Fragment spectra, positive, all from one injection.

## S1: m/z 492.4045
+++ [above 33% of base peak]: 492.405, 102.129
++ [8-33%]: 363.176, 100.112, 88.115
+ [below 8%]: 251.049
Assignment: Tentative composition C30H54NO4+. (p = 0.53). It comes off at 519 s.
Structure candidates for C30H53NO4 [M+H]+, most likely first: CCN(CC)CCOC(=O)CCC(C)C1CCC2C3CCC4CC(O)CCC4(C)C3CC(O)C12C, p=22%; none of these, p=78%
Fragment ions: 100.112 C6H14N+; 102.129 C6H16N+; 492.405 C30H54NO4+ precursor

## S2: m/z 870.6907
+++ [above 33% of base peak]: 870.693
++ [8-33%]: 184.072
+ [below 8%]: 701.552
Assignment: Tentative composition C50H97NO8P+. This scan alone may not settle the call. It comes off at 526 s.

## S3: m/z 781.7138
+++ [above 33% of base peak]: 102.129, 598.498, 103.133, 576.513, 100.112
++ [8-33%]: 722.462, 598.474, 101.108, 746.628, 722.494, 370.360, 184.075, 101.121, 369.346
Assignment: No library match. No formula scored well. Small ions: 101.108 C5H13N2+, 100.112 C6H14N+. It comes off at 527 s.

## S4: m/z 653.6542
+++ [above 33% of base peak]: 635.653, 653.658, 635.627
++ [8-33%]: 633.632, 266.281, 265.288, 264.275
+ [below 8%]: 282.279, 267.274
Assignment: Tentative composition C41H85N2O3+. It comes off at 534 s.

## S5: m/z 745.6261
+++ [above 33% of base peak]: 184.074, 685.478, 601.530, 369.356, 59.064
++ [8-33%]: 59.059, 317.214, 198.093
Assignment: Likely formula C42H85N2O6P ([M+H]+, ion C42H86N2O6P+). This scan alone may not settle the call. (p = 0.72). It comes off at 540 s.
Fragment ions: 184.074 C5H15NO4P+; 601.530 C36H74O4P+ (loss of C6H12N2O2)

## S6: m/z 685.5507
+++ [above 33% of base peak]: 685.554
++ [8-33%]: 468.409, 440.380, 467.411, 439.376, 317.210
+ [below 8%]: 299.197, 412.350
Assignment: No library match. Candidate ion formulas, none certain: C42H73N2O5+ 0.13. It comes off at 542 s.

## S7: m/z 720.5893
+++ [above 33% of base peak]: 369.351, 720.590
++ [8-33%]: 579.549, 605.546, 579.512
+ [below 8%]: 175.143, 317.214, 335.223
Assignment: [M+NH4]+ of C47H74O4; best candidate, uncertain: CCCCCC(O)C=CC1C(=O)C=CC1CC=CCCCC(=O)OC1CCC2(C)C(=CCC3C2CCC2(C)C(C(C)CCCC(C)C)CCC32)C1. Likely class: Steroids and steroid derivatives. (p = 0.57). It comes off at 542 s.
Structure candidates for C47H74O4 [M+NH4]+, most likely first: CCCCCC(O)C=CC1C(=O)C=CC1CC=CCCCC(=O)OC1CCC2(C)C(=CCC3C2CCC2(C)C(C(C)CCCC(C)C)CCC32)C1, p=57%; none of these, p=43%
Fragment ions: 317.214 C20H29O3+; 335.223 C20H31O4+; 369.351 C27H45+; 579.512 C40H67O2+ (loss of C7H11NO2); 579.549 C41H71O+ (loss of C6H7NO3); 720.590 C47H78NO4+ precursor

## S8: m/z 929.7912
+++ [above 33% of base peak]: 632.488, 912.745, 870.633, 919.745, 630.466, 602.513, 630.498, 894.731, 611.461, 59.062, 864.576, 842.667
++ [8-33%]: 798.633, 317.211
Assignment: Tentative composition C57H105N2O7+. This ion alone may not settle the call. It comes off at 544 s.

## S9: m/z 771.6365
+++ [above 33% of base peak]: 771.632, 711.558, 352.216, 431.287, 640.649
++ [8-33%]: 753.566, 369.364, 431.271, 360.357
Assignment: Tentative composition C51H83N2O3+. This ion alone may not settle the call. (p = 0.63). It comes off at 551 s.
Fragment ions: 352.216 C22H28N2O2+•; 431.271 C28H35N2O2+; 711.558 C48H73NO3+•; 771.632 C51H83N2O3+ precursor

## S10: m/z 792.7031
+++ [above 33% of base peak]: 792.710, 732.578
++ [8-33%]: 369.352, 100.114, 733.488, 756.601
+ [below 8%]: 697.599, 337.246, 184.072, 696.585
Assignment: Tentative composition C49H94NO6+. This scan alone may not settle the call. It comes off at 551 s.

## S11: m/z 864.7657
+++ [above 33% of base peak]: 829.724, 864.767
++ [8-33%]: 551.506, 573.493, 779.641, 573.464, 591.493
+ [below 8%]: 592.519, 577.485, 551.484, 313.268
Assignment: Likely formula C53H98O7 ([M+NH4]+, ion C53H102NO7+). (p = 0.76). It comes off at 556 s.
Fragment ions: 551.506 C35H67O4+; 577.485 C36H65O5+; 592.519 C33H70NO7+; 829.724 C53H97O6+ (loss of H2O + NH3); 864.767 C53H102NO7+ precursor

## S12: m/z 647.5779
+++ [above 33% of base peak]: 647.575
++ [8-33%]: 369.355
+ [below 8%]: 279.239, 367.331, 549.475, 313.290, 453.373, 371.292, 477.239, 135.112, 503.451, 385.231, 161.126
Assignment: Tentative composition C45H75O2+. This scan alone may not settle the call. It comes off at 560 s.

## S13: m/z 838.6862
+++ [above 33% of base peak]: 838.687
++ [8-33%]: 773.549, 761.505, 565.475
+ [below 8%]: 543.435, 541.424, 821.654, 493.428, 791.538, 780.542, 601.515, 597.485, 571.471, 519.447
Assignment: Tentative composition C53H92NO6+. This scan alone may not settle the call. It comes off at 566 s.

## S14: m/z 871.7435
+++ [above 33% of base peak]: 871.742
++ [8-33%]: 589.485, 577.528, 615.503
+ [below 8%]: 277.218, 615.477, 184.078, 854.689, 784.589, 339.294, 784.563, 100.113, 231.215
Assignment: Tentative composition C55H99O7+. This ion alone may not settle the call. (p = 0.71). It comes off at 566 s.
Fragment ions: 277.218 C18H29O2+; 589.485 C37H65O5+; 615.503 C39H67O5+; 871.742 C55H99O7+ precursor

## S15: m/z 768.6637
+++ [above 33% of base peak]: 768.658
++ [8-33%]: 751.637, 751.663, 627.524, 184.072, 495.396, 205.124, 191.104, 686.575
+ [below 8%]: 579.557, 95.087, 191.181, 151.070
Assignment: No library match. No formula scored well. Mass differences fit NH3 to 751.637. Small ions: 95.087 C7H11+. It comes off at 570 s.

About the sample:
Run type: pooled QC
Method: positive mode
Study: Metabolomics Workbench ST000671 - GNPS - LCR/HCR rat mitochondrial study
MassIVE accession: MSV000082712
